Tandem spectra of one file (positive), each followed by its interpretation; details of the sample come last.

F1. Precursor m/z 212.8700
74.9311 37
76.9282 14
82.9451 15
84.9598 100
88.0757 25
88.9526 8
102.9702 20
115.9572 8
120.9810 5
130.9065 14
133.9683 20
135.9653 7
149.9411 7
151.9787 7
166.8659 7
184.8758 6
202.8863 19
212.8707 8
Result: Reads as inorganic or metal-containing ion. (p = 0.80). It comes off at 91 s.

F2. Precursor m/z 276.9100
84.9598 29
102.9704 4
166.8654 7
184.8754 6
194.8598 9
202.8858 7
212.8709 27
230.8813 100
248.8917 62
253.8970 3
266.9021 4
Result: Reads as inorganic or metal-containing ion. (p = 0.80). It comes off at 92 s.

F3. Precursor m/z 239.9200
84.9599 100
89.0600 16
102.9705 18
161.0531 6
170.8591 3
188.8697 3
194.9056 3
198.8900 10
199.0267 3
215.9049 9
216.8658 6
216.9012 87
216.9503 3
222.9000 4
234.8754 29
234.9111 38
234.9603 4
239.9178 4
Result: Reads as inorganic or metal-containing ion. (p = 0.80). It comes off at 94 s.

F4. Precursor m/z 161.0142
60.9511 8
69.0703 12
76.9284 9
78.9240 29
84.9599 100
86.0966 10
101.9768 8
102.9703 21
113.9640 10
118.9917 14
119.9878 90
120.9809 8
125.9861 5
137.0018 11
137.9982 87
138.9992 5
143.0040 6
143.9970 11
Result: Unassigned. It comes off at 97 s.

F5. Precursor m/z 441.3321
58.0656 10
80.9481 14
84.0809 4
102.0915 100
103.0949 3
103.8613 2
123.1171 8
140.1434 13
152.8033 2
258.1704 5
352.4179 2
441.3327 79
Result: Likely formula C24H44N2O5 ([M+H]+, ion C24H45N2O5+). (p = 0.87). It comes off at 98 s.
Ranked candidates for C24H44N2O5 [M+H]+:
- CC1(C)CC(OC(=O)CCC(=O)OC2CC(C)(C)N(CCO)C(C)(C)C2)CC(C)(C)N1 (in silico): 16%
- none of these: 84%
Peak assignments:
- 441.3327 C24H45N2O5+ precursor
- 258.1704 C13H24NO4+
- 140.1434 C9H18N+
- 123.1171 C9H15+
- 102.0915 C5H12NO+
- 84.0809 C5H10N+
- 58.0656 C3H8N+

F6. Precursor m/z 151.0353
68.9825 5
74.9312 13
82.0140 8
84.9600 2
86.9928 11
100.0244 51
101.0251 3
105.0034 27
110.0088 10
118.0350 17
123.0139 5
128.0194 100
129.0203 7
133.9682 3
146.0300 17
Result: Probably not a sample metabolite as such: magnesium adduct ion, MgC5H7N2O2+. (p = 0.79). It comes off at 98 s.

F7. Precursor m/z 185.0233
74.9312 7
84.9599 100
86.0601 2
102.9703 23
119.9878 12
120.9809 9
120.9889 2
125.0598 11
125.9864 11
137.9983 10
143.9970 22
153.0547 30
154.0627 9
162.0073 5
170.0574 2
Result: Probably not a sample metabolite as such: calcium adduct ion, CaC5H9N2O3+. (p = 0.71). It comes off at 99 s.

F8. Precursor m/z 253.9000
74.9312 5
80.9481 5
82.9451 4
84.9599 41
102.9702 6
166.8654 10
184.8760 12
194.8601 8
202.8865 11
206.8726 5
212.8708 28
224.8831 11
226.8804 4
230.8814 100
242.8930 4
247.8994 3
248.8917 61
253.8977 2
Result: Reads as inorganic or metal-containing ion. (p = 0.80). It comes off at 102 s.

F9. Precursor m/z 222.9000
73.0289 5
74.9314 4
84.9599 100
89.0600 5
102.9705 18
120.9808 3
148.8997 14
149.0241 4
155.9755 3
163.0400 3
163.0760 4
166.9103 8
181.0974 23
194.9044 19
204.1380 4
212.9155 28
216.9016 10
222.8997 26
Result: Reads as inorganic or metal-containing ion. (p = 0.80). It comes off at 103 s.

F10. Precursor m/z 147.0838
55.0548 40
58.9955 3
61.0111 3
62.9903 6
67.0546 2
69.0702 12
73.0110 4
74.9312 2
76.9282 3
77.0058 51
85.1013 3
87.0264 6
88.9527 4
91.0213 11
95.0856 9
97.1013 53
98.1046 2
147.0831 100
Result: Likely formula C7H14OS ([M+H]+, ion C7H15OS+). (p = 0.85). It comes off at 107 s.
Peak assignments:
- 147.0831 C7H15OS+ precursor
- 97.1013 C7H13+
- 95.0856 C7H11+
- 91.0213 C3H7OS+
- 87.0264 C4H7S+
- 85.1013 C6H13+
- 77.0058 C2H5OS+
- 73.0110 C3H5S+
- 69.0702 C5H9+
- 62.9903 CH3OS+
- 61.0111 C2H5S+
- 58.9955 C2H3S+
- 55.0548 C4H7+

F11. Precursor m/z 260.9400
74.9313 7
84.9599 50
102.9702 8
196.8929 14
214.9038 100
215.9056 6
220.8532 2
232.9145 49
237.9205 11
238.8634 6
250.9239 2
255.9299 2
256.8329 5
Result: Reads as inorganic or metal-containing ion. (p = 0.80). It comes off at 108 s.

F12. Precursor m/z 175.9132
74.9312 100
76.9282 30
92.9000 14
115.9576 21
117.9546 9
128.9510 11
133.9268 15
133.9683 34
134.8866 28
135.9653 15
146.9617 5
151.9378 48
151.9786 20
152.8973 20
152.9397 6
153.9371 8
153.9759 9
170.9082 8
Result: Reads as inorganic or metal-containing ion. (p = 0.80). It comes off at 112 s.

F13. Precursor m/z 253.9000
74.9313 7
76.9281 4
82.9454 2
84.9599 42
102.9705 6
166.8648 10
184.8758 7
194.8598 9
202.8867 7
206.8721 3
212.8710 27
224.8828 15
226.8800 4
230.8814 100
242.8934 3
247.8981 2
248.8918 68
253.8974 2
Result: Reads as inorganic or metal-containing ion. (p = 0.80). It comes off at 113 s.

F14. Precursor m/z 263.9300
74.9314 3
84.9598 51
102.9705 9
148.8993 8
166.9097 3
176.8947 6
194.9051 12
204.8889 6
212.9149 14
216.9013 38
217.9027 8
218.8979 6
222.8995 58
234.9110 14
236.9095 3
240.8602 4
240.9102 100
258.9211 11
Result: Reads as inorganic or metal-containing ion. (p = 0.80). It comes off at 116 s.

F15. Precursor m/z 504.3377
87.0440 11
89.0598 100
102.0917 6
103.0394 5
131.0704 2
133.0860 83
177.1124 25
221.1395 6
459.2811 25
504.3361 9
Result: Tentatively CCOCCOCCOCCOCCOCCOCCOCCOCCOCCOCCO (C22H46O11, [M+NH4]+). (p = 0.64). It comes off at 119 s.
Ranked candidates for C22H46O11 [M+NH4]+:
- CCOCCOCCOCCOCCOCCOCCOCCOCCOCCOCCO: 64%
- OCCOCCOCCOCCOCCCCOCCOCCOCCOCCOCCO: 3%
- none of these: 33%
Peak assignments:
- 504.3361 C22H50NO11+ precursor
- 459.2811 C20H43O11+
- 221.1395 C10H21O5+
- 177.1124 C8H17O4+
- 133.0860 C6H13O3+
- 103.0394 C4H7O3+
- 89.0598 C4H9O2+
- 87.0440 C4H7O2+

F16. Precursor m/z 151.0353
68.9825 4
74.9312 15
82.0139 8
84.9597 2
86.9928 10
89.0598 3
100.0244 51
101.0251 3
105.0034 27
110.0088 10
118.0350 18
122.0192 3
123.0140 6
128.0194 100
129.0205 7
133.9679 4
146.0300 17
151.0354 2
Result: Probably not a sample metabolite as such: magnesium adduct ion, MgC5H7N2O2+. (p = 0.79). It comes off at 120 s.

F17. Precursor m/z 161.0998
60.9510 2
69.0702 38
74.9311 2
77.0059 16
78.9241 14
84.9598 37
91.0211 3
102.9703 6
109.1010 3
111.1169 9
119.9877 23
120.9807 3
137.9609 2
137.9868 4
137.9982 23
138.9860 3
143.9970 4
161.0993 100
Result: Likely formula C8H16OS ([M+H]+, ion C8H17OS+). It comes off at 121 s.

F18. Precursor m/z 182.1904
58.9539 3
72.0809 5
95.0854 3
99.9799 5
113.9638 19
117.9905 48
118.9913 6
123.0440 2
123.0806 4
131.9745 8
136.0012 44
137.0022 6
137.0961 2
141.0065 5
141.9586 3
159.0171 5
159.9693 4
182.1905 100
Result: The ion is C12H24N+. A better scan would help confirm this. Some main peaks are unassigned, so the spectrum may be mixed. It comes off at 124 s.

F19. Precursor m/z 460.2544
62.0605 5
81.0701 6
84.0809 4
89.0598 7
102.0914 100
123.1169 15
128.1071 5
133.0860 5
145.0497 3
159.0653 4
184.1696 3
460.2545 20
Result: Best ion formula, uncertain: C22H38NO9+. A better scan would help confirm this. (p = 0.70). It comes off at 131 s.
Ranked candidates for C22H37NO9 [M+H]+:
- COC(=O)CCC(=O)OC1CC(C)(C)N(CCOC(=O)CCC(=O)OCCO)C(C)(C)C1 (in silico): 13%
- none of these: 87%
Peak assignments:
- 460.2545 C22H38NO9+ precursor
- 159.0653 C7H11O4+
- 133.0860 C6H13O3+
- 128.1071 C7H14NO+
- 123.1169 C9H15+
- 102.0914 C5H12NO+
- 89.0598 C4H9O2+
- 81.0701 C6H9+
- 62.0605 C2H8NO+

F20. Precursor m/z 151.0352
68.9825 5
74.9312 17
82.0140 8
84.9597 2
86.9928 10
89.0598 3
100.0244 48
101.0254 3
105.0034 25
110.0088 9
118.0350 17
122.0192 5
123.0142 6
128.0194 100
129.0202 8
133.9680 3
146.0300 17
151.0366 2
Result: Probably not a sample metabolite as such: magnesium adduct ion, MgC5H7N2O2+. (p = 0.79). It comes off at 132 s.

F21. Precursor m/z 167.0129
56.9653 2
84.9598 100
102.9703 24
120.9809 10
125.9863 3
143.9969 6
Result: Reads as inorganic or metal-containing ion. (p = 0.80). It comes off at 133 s.

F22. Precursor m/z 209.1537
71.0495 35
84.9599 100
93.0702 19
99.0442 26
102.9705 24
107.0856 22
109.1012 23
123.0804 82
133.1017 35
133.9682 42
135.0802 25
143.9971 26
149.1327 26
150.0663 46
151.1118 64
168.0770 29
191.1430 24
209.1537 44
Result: Likely formula C13H20O2 ([M+H]+, ion C13H21O2+). (p = 0.77). It comes off at 134 s.
Ranked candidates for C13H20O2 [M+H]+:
- CC(=O)C=CC12OC1(C)CCCC2(C)C: 12%
- hydroxy-beta-ionone, CC(=O)C=CC1=C(C)CC(O)CC1(C)C: 9%
- none of these: 79%
Peak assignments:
- 209.1537 C13H21O2+ precursor
- 191.1430 C13H19O+
- 151.1118 C10H15O+
- 149.1327 C11H17+
- 135.0802 C9H11O+
- 133.1017 C10H13+
- 123.0804 C8H11O+
- 109.1012 C8H13+
- 107.0856 C8H11+
- 99.0442 C5H7O2+
- 93.0702 C7H9+
- 71.0495 C4H7O+

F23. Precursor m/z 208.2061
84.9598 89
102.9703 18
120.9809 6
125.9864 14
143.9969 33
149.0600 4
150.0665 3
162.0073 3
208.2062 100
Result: Best ion formula, uncertain: C14H26N+. This ion alone may not settle the call. Some main peaks are unassigned, so the spectrum may be mixed. It comes off at 139 s.

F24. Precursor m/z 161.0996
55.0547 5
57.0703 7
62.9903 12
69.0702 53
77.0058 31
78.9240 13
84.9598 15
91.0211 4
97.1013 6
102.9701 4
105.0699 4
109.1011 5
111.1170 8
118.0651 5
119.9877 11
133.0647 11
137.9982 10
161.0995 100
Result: Likely formula C8H16OS ([M+H]+, ion C8H17OS+). (p = 0.76). It comes off at 143 s.
Ranked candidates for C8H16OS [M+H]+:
- 1-sulfinyloctane, CCCCCCCC=S=O: 21%
- none of these: 79%
Peak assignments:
- 161.0995 C8H17OS+ precursor
- 111.1170 C8H15+
- 109.1011 C8H13+
- 97.1013 C7H13+
- 91.0211 C3H7OS+
- 77.0058 C2H5OS+
- 69.0702 C5H9+
- 62.9903 CH3OS+
- 57.0703 C4H9+
- 55.0547 C4H7+

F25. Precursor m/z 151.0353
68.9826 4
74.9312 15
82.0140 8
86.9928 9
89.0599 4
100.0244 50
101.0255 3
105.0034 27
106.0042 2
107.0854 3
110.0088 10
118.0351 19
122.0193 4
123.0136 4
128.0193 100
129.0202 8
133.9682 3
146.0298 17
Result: Probably not a sample metabolite as such: magnesium adduct ion, MgC5H7N2O2+. (p = 0.79). It comes off at 144 s.

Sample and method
Source given for the study: environmental samples
MS platform: Q Exactive
Preparation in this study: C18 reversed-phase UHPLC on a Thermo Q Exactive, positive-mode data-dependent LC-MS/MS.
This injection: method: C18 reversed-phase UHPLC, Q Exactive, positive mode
Dataset: EMP 500 Metabolomics
MassIVE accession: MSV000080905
